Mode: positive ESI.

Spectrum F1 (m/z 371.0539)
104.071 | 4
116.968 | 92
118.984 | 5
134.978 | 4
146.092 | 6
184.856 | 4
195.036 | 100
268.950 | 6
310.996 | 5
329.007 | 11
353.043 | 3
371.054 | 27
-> Likely metal adduct ion. Retention 272 s.

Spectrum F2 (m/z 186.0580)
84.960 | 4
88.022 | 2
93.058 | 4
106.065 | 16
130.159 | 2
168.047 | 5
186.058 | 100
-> Ion formula probably C8H12NO2S+. Retention 272 s.
Peak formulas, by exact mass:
- m/z 186.058 C8H12NO2S+ precursor
- m/z 106.065 C7H8N+
- m/z 93.058 C6H7N+•
- m/z 88.022 C3H6NS+

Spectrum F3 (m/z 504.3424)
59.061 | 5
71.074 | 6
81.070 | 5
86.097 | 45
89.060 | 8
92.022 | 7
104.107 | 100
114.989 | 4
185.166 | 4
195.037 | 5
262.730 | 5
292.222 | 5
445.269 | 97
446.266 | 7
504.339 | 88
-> Tentative formulas, best first: C24H52NNaO6P+ (70% of fragment height). The first would be C24H52NO6P as [M+Na]+. If C24H52NNaO6P+: assigned ions: 446.266 C20H42NNaO6P+, 445.269 C21H43NaO6P+, 104.107 C5H14NO+, 86.097 C5H12N+, 81.070 C6H9+. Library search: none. Retention 274 s.

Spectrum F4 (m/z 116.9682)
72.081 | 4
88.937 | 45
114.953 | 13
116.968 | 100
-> Likely inorganic or metal-containing ion. Retention 274 s.

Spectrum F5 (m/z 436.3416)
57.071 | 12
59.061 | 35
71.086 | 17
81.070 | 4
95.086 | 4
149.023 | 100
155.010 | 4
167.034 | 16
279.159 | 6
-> Likely formula C26H42O4 ([M+NH4]+, ion C26H46NO4+). Likely class: Benzene and substituted derivatives. Retention 275 s.
Peak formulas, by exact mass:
- m/z 279.159 C16H23O4+
- m/z 167.034 C8H7O4+
- m/z 149.023 C8H5O3+
- m/z 95.086 C7H11+
- m/z 81.070 C6H9+
- m/z 71.086 C5H11+
- m/z 57.071 C4H9+

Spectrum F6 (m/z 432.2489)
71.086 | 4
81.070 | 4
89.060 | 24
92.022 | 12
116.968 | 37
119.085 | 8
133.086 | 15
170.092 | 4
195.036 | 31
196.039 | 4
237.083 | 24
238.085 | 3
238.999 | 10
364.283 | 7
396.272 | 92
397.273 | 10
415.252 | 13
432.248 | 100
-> Low-mass fragments fit 119.085 C9H11+, 89.060 C4H9O2+. Formula: undetermined. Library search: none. Retention 277 s.

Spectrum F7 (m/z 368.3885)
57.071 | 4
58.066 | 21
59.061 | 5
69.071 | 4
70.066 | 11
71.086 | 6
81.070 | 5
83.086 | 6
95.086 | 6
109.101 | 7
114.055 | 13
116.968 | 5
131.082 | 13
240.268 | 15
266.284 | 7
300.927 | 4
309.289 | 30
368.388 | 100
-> Ion formula probably C24H50NO+. A better scan would help confirm this. Retention 278 s.
Peak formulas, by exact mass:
- m/z 368.388 C24H50NO+ precursor
- m/z 266.284 C18H36N+
- m/z 240.268 C16H34N+
- m/z 109.101 C8H13+
- m/z 95.086 C7H11+
- m/z 83.086 C6H11+
- m/z 81.070 C6H9+
- m/z 71.086 C5H11+
- m/z 70.066 C4H8N+
- m/z 69.071 C5H9+
- m/z 58.066 C3H8N+
- m/z 57.071 C4H9+

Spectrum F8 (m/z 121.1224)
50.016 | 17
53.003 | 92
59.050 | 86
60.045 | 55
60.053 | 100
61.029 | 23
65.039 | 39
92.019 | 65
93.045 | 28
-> Formula: undetermined. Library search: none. Retention 278 s.

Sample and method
Species: Homo sapiens
Acquired on: Q-Exactive MS
Study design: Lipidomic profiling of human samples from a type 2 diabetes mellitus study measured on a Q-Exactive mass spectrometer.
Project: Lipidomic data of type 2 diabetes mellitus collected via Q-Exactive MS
Tags: metabolomics
